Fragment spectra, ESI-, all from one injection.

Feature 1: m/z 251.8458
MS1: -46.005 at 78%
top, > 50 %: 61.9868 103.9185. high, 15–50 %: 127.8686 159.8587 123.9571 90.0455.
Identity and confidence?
Reads as inorganic or metal-containing ion. Confidence 0.80. Eluted at 0.2 min. Energy setting: 60.

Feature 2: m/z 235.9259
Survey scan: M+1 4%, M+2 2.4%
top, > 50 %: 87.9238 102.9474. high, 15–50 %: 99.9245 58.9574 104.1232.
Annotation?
Reads as inorganic or metal-containing ion. Confidence 0.65. Eluted at 0.1 min. Energy setting: 60.

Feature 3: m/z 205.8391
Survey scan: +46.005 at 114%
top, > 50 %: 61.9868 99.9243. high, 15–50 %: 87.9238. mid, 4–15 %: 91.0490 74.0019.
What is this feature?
Reads as inorganic or metal-containing ion. A better scan would help confirm this. Confidence 0.78. Eluted at 0.2 min. Energy setting: 60.

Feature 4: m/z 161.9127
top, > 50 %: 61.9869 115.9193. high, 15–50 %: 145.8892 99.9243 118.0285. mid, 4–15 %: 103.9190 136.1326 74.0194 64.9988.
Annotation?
Reads as inorganic or metal-containing ion. Confidence 0.80. The spectrum may be mixed. Eluted at 0.1 min. Energy setting: 60.

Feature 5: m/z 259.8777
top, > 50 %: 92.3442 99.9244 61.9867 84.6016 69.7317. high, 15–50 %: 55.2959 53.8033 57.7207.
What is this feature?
Reads as inorganic or metal-containing ion. A better scan would help confirm this. Confidence 0.78. Eluted at 0.2 min. Energy setting: 60.

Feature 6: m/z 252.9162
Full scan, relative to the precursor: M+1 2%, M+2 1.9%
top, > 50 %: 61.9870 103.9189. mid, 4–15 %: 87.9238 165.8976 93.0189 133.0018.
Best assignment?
Reads as inorganic or metal-containing ion. Confidence 0.80. Eluted at 0.1 min. Energy setting: 60.

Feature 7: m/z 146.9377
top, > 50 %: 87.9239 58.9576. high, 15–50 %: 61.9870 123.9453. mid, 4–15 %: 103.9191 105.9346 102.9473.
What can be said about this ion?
Reads as inorganic or metal-containing ion. Confidence 0.80. The spectrum may be mixed. Eluted at 0.4 min. Energy setting: 60.

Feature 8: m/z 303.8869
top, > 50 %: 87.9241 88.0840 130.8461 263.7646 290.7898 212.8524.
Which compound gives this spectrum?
Reads as inorganic or metal-containing ion. Confidence 0.65. Eluted at 0.2 min. Energy setting: 60.

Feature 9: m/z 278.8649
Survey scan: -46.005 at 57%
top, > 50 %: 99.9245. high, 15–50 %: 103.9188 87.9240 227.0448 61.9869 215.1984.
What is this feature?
Reads as inorganic or metal-containing ion. Confidence 0.80. Eluted at 0.2 min. Energy setting: 60.

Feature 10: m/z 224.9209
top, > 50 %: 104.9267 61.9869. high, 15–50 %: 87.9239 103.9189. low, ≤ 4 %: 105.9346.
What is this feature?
Reads as inorganic or metal-containing ion. Confidence 0.80. The spectrum may be mixed. Eluted at 0.3 min. Energy setting: 60.

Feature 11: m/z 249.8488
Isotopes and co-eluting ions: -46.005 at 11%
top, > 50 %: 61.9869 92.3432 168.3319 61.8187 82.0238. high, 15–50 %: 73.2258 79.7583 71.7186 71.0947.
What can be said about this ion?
Reads as inorganic or metal-containing ion. A better scan would help confirm this. Confidence 0.78. Eluted at 0.1 min. Energy setting: 60.

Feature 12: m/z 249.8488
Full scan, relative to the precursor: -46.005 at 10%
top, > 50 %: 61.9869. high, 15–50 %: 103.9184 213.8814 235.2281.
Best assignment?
Reads as inorganic or metal-containing ion. Confidence 0.65. Eluted at 0.3 min. Energy setting: 60.

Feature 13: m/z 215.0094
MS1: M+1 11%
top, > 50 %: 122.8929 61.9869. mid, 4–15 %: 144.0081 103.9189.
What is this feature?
Reads as inorganic or metal-containing ion. Confidence 0.80. Eluted at 0.3 min. Energy setting: 60.

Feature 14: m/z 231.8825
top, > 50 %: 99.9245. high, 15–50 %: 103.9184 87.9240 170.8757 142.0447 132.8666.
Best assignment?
Reads as inorganic or metal-containing ion. Confidence 0.80. Eluted at 0.2 min. Energy setting: 60.

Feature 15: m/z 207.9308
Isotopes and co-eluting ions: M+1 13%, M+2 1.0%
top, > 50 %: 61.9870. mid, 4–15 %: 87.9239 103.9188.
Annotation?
Reads as inorganic or metal-containing ion. Confidence 0.80. Eluted at 0.4 min. Energy setting: 60.

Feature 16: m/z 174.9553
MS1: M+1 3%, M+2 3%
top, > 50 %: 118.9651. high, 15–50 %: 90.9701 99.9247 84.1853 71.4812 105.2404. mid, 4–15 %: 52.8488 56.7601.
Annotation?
Reads as inorganic or metal-containing ion. Confidence 0.80. Eluted at 0.1 min. Energy setting: 60.

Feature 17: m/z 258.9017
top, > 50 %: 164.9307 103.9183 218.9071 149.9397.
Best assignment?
Reads as inorganic or metal-containing ion. Confidence 0.65. Eluted at 0.2 min. Energy setting: 60.

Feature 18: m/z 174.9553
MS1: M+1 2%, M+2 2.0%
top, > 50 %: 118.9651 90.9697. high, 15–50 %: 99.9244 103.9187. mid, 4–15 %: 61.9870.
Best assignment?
Reads as inorganic or metal-containing ion. Confidence 0.80. Eluted at 0.3 min. Energy setting: 60.

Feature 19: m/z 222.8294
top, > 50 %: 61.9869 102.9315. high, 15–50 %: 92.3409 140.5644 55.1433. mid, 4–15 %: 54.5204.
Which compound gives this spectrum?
Reads as inorganic or metal-containing ion. A better scan would help confirm this. Confidence 0.78. Eluted at 0.2 min. Energy setting: 60.

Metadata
Sample origin: Rattus norvegicus
Mass spectrometer: Thermo Q Exactive Orbitrap
Material: feces
Treatment: normal saline (control)
Health: healthy control
This injection: sample source: normal saline; concentration: 0.90%; duration: 2 weeks
Dataset: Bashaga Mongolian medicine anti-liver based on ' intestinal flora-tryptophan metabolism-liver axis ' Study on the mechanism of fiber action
